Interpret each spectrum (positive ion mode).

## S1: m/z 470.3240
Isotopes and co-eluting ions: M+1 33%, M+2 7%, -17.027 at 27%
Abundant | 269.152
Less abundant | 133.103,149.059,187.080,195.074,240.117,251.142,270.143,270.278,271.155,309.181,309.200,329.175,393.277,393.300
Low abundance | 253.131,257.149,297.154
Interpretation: [M+Na]+ of C27H45NO4; a weak lead is N-Stearoyl tyrosine, CCCCCCCCCCCCCCCCCC(=O)NC(Cc1ccc(O)cc1)C(=O)O or something close to it. Another ion of the same compound would help confirm this. (p = 0.61). Retention time: 165 s. CE 20.
Peaks: 257.149 C15H22NaO2+ | 269.152 C16H22NaO2+ | 270.278 C17H36NO+ | 309.181 C19H26NaO2+ | 329.175 C18H26NaO4+

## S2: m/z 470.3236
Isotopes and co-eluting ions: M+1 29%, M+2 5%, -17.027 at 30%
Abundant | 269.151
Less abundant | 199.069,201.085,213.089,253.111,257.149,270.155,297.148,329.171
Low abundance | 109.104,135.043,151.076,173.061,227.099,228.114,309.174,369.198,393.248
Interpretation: [M+Na]+ of C27H45NO4; probably N-Stearoyl tyrosine, CCCCCCCCCCCCCCCCCC(=O)NC(Cc1ccc(O)cc1)C(=O)O or a near isomer. Another ion of the same compound would help confirm this. (p = 0.71). Retention time: 165 s. CE 20.
Peaks: 151.076 C9H11O2+ | 173.061 C11H9O2+ | 257.149 C15H22NaO2+ | 269.151 C16H22NaO2+ | 297.148 C17H22NaO3+ | 329.171 C18H26NaO4+

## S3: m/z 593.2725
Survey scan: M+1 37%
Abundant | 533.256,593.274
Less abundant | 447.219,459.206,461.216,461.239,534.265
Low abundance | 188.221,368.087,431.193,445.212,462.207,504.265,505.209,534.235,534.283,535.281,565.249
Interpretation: Mass differences fit C2H4O2 to 533.256, C6H10O4 to 447.219. Retention time: 149 s. CE 20.

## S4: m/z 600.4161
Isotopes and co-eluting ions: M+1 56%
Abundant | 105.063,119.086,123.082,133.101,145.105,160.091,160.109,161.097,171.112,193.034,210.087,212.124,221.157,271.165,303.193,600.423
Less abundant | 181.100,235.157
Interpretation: By mass alone: 123.082 C8H11O+, 119.086 C9H11+. Retention time: 155 s. CE 20.

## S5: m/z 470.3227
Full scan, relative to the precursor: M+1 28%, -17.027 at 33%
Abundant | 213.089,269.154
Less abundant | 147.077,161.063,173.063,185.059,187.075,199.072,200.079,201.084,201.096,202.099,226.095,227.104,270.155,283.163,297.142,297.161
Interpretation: [M+Na]+ of C27H45NO4; probably N-Stearoyl tyrosine, CCCCCCCCCCCCCCCCCC(=O)NC(Cc1ccc(O)cc1)C(=O)O or a near isomer. Class: Carboxylic acids and derivatives. Another ion of the same compound would help confirm this. (p = 0.76). Retention time: 164 s. CE 20.
Peaks: 147.077 C8H12NaO+ | 187.075 C12H11O2+ | 199.072 C11H12NaO2+ | 227.104 C13H16NaO2+ | 269.154 C16H22NaO2+

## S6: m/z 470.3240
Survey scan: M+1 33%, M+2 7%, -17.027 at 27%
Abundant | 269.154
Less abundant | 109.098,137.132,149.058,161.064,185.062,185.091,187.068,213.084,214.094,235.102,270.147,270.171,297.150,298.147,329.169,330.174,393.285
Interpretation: Best ion formula, uncertain: C27H45NNaO4+. Another ion of the same compound would help confirm this. Much of the strong signal is not assigned to this ion. Retention time: 165 s. CE 20.

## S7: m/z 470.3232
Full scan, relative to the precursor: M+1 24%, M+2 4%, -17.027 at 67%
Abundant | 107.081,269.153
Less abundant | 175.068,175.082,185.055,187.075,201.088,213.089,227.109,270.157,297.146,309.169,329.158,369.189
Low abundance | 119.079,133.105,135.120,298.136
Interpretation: [M+Na]+ of C27H45NO4; a weak lead is N-Stearoyl tyrosine, CCCCCCCCCCCCCCCCCC(=O)NC(Cc1ccc(O)cc1)C(=O)O or something close to it. Another ion of the same compound would help confirm this. (p = 0.66). Retention time: 163 s. CE 20.
Peaks: 187.075 C12H11O2+ | 201.088 C11H14NaO2+ | 213.089 C12H14NaO2+ | 227.109 C15H15O2+ | 269.153 C16H22NaO2+ | 297.146 C17H22NaO3+

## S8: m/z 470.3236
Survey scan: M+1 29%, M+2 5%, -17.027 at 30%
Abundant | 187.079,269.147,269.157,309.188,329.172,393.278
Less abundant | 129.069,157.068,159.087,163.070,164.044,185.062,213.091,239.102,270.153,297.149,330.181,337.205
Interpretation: Ion formula C27H45NNaO4+; adduct and structure open. Class: Carboxylic acids and derivatives. Another ion of the same compound would help confirm this. (p = 0.95). Retention time: 165 s. CE 20.
Peaks: 129.069 C10H9+ | 297.149 C17H22NaO3+ | 329.172 C18H26NaO4+

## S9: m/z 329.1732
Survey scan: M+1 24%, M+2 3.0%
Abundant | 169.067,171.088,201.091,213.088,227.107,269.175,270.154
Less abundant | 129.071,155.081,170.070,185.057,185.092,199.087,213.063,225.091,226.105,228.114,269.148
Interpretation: Best ion formula, uncertain: C20H25O4+. Much of the strong signal is not assigned to this ion. Retention time: 169 s. CE 20.

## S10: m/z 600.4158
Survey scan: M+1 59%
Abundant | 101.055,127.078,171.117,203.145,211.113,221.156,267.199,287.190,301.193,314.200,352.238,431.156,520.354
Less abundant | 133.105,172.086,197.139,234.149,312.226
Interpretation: By mass alone: 171.117 C13H15+. Retention time: 151 s. CE 20.

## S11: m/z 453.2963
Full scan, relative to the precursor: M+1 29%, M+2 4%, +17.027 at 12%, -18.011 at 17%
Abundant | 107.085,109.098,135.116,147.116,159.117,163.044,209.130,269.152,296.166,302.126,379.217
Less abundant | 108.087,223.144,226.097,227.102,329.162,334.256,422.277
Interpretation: Ion formula C27H42NaO4+; adduct and structure open. Another ion of the same compound would help confirm this. Much of the strong signal is not assigned to this ion. Retention time: 162 s. CE 20.

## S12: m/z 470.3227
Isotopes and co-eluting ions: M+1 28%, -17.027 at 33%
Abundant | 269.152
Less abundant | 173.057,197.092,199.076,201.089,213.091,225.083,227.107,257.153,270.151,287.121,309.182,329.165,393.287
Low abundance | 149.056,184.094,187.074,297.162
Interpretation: [M+Na]+ of C27H45NO4; probably N-Stearoyl tyrosine, CCCCCCCCCCCCCCCCCC(=O)NC(Cc1ccc(O)cc1)C(=O)O or a near isomer. Class: Carboxylic acids and derivatives. Another ion of the same compound would help confirm this. (p = 0.75). Retention time: 163 s. CE 20.
Peaks: 149.056 C7H10NaO2+ | 173.057 C9H10NaO2+ | 184.094 C7H15NNaO3+ | 197.092 C12H14NaO+ | 199.076 C13H11O2+ | 213.091 C14H13O2+ | 227.107 C15H15O2+ | 269.152 C16H22NaO2+ | 309.182 C19H26NaO2+

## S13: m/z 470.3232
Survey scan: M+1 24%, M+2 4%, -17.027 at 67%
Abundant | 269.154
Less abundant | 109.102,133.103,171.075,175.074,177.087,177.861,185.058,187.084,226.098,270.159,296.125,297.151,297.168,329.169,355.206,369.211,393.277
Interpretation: Best ion formula, uncertain: C27H45NNaO4+. Another ion of the same compound would help confirm this. Much of the strong signal is not assigned to this ion. Retention time: 163 s. CE 20.

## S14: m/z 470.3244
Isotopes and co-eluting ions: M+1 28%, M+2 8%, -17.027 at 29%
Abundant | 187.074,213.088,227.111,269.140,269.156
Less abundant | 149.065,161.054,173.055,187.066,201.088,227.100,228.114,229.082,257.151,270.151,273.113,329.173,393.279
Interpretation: Best ion formula, uncertain: C27H45NNaO4+. Another ion of the same compound would help confirm this. (p = 0.61). Retention time: 168 s. CE 20.
Peaks: 201.088 C11H14NaO2+ | 213.088 C12H14NaO2+ | 229.082 C12H14NaO3+ | 257.151 C15H22NaO2+ | 273.113 C14H18NaO4+ | 329.173 C18H26NaO4+

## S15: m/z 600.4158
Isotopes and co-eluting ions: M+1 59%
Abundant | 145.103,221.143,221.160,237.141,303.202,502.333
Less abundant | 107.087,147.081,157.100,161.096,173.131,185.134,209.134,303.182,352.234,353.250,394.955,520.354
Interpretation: By mass alone: 107.087 C8H11+. Retention time: 151 s. CE 20.

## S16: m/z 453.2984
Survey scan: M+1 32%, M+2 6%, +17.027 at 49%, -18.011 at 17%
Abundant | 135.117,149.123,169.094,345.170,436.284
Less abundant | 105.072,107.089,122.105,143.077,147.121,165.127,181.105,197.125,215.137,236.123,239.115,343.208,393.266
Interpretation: Best ion formula, uncertain: C27H42NaO4+. Another ion of the same compound would help confirm this. Much of the strong signal is not assigned to this ion. Retention time: 162 s. CE 20.

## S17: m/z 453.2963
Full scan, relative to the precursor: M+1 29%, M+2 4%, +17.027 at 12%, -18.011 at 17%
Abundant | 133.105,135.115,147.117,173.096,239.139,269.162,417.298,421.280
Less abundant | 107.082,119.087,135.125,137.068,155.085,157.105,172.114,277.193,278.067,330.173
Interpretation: Ion formula C27H42NaO4+; adduct and structure open. Another ion of the same compound would help confirm this. Retention time: 162 s. CE 20.

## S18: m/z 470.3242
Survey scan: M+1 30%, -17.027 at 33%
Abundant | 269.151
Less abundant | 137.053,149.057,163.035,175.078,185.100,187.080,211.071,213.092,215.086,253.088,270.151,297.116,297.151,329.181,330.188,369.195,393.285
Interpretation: Not annotated. Retention time: 166 s. CE 20.

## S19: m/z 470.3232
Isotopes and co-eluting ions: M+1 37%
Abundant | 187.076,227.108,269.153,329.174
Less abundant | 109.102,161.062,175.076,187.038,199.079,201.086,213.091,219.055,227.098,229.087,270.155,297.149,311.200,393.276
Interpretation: By mass alone: 109.102 C8H13+. Ranked ion formulas (unconfirmed): C22H49NO7P+, score 0.20. Retention time: 169 s. CE 20.

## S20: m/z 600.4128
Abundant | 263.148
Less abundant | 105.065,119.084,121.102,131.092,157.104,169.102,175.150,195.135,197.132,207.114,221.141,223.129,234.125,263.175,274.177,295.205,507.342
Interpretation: By mass alone: 169.102 C13H13+, 121.102 C9H13+. Retention time: 155 s. CE 20.

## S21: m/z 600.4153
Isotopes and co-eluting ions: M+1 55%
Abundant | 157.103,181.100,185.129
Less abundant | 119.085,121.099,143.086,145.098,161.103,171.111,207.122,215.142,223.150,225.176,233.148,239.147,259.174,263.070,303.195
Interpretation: By mass alone: 143.086 C11H11+. Retention time: 154 s. CE 20.

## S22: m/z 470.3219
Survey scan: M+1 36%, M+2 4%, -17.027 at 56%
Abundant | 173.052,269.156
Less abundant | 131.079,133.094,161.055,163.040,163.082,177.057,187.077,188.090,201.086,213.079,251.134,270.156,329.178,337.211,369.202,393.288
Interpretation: Best ion formula, uncertain: C27H45NNaO4+. Another ion of the same compound would help confirm this. Much of the strong signal is not assigned to this ion. Retention time: 167 s. CE 20.

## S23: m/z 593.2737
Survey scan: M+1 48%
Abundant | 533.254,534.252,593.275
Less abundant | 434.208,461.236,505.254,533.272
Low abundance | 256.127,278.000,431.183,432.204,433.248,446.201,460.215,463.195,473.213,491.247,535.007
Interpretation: Mass differences fit C2H4O2 to 533.254, C5H8O4 to 461.236. Retention time: 148 s. CE 20.

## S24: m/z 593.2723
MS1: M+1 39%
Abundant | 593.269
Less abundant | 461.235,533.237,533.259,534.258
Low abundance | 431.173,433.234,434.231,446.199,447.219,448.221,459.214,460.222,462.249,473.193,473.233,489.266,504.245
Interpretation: Mass differences fit C5H8O4 to 461.235, C6H10O4 to 447.219. Retention time: 148 s. CE 20.

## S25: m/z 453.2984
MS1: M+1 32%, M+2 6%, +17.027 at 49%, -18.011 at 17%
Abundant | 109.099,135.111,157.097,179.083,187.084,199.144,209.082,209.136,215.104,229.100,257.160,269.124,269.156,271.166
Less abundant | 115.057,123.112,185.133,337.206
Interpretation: Best ion formula, uncertain: C27H42NaO4+. Another ion of the same compound would help confirm this. Retention time: 162 s. CE 20.

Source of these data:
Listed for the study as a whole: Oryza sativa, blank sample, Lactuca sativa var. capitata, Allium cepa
MS platform: Waters Xevo G2 Q-Tof
Sample: tissue: fruit; organism: Lindera praecox
Dataset: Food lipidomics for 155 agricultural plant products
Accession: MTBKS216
